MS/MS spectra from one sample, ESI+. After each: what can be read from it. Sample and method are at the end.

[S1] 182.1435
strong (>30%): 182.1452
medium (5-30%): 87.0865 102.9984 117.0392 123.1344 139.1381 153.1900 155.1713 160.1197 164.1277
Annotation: Losses from the precursor: HNCO to 139.1381. Observed at 4.6 min.

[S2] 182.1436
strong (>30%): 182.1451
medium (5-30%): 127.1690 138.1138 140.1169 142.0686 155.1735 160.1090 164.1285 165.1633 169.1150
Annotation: Unassigned. Observed at 4.7 min.

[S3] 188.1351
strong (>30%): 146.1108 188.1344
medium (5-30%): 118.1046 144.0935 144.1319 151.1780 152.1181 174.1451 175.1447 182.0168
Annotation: Unknown. Observed at 4.7 min.

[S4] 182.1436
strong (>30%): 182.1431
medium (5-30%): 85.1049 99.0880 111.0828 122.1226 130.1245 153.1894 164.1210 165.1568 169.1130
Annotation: Losses from the precursor: C2H4O2 to 122.1226. Observed at 4.8 min.

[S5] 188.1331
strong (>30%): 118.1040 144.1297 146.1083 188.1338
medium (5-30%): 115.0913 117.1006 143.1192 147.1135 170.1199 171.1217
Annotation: Unassigned. Observed at 4.9 min.

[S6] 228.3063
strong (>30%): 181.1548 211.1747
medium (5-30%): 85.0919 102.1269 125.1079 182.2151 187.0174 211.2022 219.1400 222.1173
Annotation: Unassigned. Observed at 5.1 min.

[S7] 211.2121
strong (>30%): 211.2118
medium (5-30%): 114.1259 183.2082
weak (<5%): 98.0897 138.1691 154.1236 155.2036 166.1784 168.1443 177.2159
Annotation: Unknown. Observed at 5.1 min.

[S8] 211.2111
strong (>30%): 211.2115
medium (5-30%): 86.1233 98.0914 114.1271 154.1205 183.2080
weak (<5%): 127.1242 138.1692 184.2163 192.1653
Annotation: No annotation. Observed at 5.1 min.

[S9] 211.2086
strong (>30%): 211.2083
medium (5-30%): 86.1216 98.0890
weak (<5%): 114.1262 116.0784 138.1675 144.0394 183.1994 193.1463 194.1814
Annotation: Losses from the precursor: NH3 to 194.1814. Observed at 5.3 min.

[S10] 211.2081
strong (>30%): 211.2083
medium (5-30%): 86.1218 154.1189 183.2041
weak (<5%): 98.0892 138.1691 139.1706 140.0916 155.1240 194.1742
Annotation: Unassigned. Observed at 5.4 min.

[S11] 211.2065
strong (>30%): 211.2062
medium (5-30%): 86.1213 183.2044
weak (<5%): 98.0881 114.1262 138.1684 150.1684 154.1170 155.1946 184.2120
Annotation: No annotation. Observed at 5.4 min.

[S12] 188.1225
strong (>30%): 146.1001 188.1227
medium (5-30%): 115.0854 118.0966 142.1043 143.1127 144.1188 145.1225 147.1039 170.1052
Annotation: Not annotated. Observed at 5.7 min.

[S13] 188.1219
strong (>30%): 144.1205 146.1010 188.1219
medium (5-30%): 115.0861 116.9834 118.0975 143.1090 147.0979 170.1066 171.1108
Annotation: Unassigned. Observed at 5.8 min.

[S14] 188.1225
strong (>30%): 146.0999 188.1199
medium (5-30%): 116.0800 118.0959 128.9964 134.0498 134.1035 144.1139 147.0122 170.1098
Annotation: No confident match or formula. Observed at 5.8 min.

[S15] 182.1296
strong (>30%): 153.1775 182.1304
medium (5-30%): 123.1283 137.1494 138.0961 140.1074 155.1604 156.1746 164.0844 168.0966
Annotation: Unknown. Observed at 5.9 min.

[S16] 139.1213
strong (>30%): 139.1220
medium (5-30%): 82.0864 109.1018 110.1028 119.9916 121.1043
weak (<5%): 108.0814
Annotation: Unknown. Observed at 6.1 min.

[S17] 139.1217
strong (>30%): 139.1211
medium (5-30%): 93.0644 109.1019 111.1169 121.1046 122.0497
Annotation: Low-mass fragments fit 111.1169 C8H15+, 109.1019 C8H13+. Observed at 6.1 min.

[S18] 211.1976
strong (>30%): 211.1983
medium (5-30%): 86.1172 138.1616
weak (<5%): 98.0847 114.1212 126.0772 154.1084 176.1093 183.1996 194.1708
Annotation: Losses from the precursor: NH3 to 194.1708. Observed at 6.1 min.

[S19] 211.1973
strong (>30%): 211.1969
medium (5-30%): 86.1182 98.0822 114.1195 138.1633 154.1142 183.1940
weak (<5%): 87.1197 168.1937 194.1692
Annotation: Losses from the precursor: NH3 to 194.1692. Observed at 6.1 min.

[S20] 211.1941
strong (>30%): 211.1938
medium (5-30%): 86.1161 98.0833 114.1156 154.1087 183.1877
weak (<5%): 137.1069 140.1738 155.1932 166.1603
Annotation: Low-mass fragments fit 166.1603 C11H20N+. Observed at 6.3 min.

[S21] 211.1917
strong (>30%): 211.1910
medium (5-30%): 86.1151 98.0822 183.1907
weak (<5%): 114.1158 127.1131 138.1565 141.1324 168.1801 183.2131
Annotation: No annotation. Observed at 6.5 min.

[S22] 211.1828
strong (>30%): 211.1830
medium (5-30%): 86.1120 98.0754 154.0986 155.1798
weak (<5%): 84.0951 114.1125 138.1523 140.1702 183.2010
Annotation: Low-mass fragments fit 155.1798 C11H23+. Observed at 7.1 min.

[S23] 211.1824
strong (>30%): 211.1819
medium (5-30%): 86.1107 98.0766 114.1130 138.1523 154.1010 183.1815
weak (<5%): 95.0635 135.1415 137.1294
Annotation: Not annotated. Observed at 7.1 min.

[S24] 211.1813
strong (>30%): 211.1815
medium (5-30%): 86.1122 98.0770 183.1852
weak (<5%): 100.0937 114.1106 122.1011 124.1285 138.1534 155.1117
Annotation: Losses from the precursor: CO to 183.1852. Observed at 7.2 min.

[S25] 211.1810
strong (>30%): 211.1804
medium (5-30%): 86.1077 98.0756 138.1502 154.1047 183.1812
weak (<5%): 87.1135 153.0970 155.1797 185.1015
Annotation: Low-mass fragments fit 155.1797 C11H23+. Observed at 7.2 min.

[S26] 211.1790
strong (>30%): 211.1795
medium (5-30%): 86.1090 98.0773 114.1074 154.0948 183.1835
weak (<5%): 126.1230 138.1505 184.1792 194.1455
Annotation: Losses from the precursor: CO to 183.1835. Observed at 7.3 min.

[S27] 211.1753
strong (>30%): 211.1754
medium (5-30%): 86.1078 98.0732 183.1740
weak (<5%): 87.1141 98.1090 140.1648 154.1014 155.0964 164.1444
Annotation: No confident match or formula. Observed at 7.6 min.

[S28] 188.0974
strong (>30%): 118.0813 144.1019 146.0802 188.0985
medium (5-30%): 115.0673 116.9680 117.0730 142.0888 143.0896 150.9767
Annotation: Not annotated. Observed at 7.6 min.

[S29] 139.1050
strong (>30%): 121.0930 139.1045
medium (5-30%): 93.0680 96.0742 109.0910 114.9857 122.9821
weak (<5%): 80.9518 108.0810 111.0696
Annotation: Losses from the precursor: H2O to 121.0930. Observed at 7.7 min.

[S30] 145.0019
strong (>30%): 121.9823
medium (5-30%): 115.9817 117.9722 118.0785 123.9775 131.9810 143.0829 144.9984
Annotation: Reads as inorganic or metal-containing ion. Observed at 7.7 min.

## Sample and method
Organism: Citrobacter freundii
MS platform: maXis 4G
Extract: solid-phase extraction, methanol eluate
Medium: tryptic soy broth
Material: culture supernatant
Study: AMG Bloom Attack
Repository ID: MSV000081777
